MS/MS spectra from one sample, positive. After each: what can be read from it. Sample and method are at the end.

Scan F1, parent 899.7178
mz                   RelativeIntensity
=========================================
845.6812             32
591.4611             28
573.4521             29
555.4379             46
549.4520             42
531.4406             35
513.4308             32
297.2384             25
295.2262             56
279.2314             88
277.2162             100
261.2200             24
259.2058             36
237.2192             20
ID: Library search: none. No formula scored well. Losses from the precursor: 3 H2O to 845.6812. Observed at 9.3 min.

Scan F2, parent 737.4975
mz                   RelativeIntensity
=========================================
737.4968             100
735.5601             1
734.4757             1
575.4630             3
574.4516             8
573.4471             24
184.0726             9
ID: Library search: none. Formula candidates: C38H74O11P+ (92% of fragment height). Observed at 9.3 min.

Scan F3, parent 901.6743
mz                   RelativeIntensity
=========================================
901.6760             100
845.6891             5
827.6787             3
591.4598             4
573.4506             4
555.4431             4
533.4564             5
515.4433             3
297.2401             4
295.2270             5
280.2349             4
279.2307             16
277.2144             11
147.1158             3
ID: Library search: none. No formula scored well. By mass alone: 147.1158 C11H15+. Observed at 9.4 min.

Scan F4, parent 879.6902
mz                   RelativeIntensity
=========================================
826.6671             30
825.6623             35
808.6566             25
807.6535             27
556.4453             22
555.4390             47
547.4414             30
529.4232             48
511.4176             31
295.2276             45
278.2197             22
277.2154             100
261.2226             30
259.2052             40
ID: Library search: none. No formula scored well. Observed at 9.4 min.

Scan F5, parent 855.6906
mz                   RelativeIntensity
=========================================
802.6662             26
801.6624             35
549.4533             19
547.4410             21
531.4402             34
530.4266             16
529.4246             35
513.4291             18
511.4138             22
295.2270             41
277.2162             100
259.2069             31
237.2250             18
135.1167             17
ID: Best ion formula, uncertain: C50H95O10+. Another ion of the same compound would help confirm this. Observed at 9.5 min.
Peak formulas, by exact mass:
  802.6662: C50H90O7+•
  801.6624: C50H89O7+ (3 H2O lost)
  549.4533: C34H61O5+
  295.2270: C18H31O3+
  277.2162: C18H29O2+
  135.1167: C10H15+

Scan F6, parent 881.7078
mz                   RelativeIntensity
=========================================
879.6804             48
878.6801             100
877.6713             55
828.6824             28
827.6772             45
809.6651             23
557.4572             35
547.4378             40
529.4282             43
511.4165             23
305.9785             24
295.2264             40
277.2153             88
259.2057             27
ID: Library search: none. No formula scored well. Losses from the precursor: 3 H2O to 827.6772. Observed at 9.6 min.

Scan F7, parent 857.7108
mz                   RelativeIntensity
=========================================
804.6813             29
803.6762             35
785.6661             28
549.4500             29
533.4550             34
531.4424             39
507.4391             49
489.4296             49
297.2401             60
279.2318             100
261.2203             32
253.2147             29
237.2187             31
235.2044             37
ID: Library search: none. No formula scored well. Losses from the precursor: 3 H2O to 803.6762. Observed at 9.7 min.

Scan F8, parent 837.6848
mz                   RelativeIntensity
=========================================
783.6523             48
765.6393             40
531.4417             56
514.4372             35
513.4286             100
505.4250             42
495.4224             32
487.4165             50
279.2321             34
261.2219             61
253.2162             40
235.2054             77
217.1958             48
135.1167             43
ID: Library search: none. No formula scored well. Losses from the precursor: 3 H2O to 783.6523. By mass alone: 135.1167 C10H15+. Observed at 9.8 min.

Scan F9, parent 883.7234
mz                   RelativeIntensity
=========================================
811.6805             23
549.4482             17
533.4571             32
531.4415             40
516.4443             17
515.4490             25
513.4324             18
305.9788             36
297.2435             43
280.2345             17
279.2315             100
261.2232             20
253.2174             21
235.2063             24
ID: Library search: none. No formula scored well. Observed at 9.9 min.

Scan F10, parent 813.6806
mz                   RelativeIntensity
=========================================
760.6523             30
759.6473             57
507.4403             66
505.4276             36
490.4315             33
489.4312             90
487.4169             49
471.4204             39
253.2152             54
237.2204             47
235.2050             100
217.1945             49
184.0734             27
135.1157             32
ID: Best ion formula, uncertain: C47H94N2O6P+. This scan alone may not settle the call. Observed at 9.9 min.
Peak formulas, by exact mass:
  760.6523: C44H91NO6P+ (C3H3N lost)
  489.4312: C32H57O3+
  253.2152: C16H29O2+
  237.2204: C16H29O+
  235.2050: C16H27O+
  217.1945: C16H25+
  184.0734: C5H15NO4P+
  135.1157: C10H15+

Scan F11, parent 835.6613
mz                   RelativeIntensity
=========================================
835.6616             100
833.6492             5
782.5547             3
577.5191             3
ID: Best ion formula, uncertain: C47H93N2NaO6P+. This scan alone may not settle the call. Observed at 9.9 min.

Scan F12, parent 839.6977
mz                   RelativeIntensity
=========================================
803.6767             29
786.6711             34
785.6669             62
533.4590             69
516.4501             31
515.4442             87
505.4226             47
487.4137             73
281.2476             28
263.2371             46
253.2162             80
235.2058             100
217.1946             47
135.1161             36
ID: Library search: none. No formula scored well. Losses from the precursor: 2 H2O to 803.6767, 3 H2O to 785.6669. By mass alone: 135.1161 C10H15+. Observed at 10.0 min.

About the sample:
Source given for the study: food metagenome
Mass spectrometer: maXis
This injection: material: Olives_green; food category: food_source_plant; setting: solid material, frozen; extract: ethanol-water (19:1); method: C18 reverse phase UHPLC, ESI positive, Bruker maXis impact HD
Study: GFOP - Food - Beverage - Data set 1
